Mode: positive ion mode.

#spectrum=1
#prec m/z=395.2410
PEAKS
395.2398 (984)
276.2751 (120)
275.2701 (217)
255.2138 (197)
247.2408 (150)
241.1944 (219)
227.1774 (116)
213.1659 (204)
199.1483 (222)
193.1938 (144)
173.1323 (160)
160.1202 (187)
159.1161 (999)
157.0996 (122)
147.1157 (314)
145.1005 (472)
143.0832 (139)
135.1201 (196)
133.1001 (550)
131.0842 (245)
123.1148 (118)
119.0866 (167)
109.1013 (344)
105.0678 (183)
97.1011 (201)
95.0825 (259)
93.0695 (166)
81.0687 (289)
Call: Best ion formula, uncertain: C22H35O6+. A better scan would help confirm this. Estimated probability 0.78. Eluted at 7.1 min.
Peaks:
  395.2398 precursor
  247.2408 C18H31+
  241.1944 C18H25+
  199.1483 C15H19+
  193.1938 C14H25+
  173.1323 C13H17+
  159.1161 C12H15+
  147.1157 C11H15+
  145.1005 C11H13+
  133.1001 C10H13+
  109.1013 C8H13+
  97.1011 C7H13+
  93.0695 C7H9+

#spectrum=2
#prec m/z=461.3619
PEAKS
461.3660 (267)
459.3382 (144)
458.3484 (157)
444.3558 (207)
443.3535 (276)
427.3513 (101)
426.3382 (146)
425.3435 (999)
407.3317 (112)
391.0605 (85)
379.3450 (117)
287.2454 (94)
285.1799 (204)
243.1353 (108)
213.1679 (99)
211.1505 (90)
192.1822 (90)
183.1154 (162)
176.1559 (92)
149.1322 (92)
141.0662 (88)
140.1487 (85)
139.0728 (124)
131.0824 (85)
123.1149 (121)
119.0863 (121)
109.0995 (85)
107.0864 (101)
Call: Composition C29H49O4+; not identified further. Eluted at 7.1 min.

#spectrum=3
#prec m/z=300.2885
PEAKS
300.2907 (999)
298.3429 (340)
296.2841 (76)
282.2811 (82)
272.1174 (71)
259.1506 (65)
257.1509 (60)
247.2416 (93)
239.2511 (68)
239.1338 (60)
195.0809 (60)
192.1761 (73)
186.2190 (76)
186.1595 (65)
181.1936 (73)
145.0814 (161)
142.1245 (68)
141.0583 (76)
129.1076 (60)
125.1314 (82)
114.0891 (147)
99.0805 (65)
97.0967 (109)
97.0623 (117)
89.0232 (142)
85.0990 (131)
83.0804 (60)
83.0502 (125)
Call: Best ion formula, uncertain: C18H38NO2+. Eluted at 7.1 min.

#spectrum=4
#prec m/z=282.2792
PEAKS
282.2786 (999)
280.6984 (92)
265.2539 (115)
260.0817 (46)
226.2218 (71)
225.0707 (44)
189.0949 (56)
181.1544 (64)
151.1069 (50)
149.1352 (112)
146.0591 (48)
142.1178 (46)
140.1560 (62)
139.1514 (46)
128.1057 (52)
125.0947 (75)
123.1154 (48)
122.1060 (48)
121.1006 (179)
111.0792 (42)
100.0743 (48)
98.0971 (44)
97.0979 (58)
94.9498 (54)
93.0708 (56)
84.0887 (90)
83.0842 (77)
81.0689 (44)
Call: Composition C18H36NO+; not identified further. Eluted at 7.1 min.

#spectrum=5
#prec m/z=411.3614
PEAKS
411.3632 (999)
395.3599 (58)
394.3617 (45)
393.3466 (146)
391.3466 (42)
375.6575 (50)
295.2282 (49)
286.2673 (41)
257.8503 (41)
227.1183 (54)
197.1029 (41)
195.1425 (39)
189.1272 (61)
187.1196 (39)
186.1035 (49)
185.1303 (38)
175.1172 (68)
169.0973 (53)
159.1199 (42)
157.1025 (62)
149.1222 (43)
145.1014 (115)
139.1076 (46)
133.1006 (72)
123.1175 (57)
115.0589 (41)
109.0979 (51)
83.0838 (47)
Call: Best ion formula, uncertain: C29H47O+. Eluted at 7.1 min.

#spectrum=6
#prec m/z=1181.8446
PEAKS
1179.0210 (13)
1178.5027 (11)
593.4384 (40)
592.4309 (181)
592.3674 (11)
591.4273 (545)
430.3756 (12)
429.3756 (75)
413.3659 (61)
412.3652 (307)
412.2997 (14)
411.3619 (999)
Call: Composition C70H117O14+; not identified further. Some main peaks are unassigned, so the spectrum may be mixed. Eluted at 7.1 min.

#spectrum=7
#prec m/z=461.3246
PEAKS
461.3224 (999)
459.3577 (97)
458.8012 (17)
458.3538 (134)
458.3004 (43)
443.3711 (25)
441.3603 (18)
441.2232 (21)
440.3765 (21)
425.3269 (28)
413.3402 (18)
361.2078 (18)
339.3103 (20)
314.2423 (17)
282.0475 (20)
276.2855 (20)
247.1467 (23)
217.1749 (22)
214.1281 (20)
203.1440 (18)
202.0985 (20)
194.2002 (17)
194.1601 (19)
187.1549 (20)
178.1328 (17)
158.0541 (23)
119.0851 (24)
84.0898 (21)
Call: Best ion formula, uncertain: C28H45O5+. A better scan would help confirm this. Eluted at 7.2 min.

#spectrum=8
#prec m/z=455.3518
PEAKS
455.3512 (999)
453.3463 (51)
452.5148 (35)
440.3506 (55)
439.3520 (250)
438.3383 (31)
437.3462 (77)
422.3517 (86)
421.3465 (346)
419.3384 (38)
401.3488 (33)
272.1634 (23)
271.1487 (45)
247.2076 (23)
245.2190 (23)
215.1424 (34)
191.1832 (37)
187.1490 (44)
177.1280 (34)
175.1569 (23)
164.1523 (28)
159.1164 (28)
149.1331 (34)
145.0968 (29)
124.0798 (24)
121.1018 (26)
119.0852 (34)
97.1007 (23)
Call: Composition C30H47O3+; not identified further. Eluted at 7.2 min.

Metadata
Organism: Homo sapiens
MS platform: maXis
Preparation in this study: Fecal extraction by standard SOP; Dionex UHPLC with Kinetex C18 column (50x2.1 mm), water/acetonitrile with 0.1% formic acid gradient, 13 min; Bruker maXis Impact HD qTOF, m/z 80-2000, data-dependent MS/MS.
Material: feces
Study: Danone fermentation study
Accession: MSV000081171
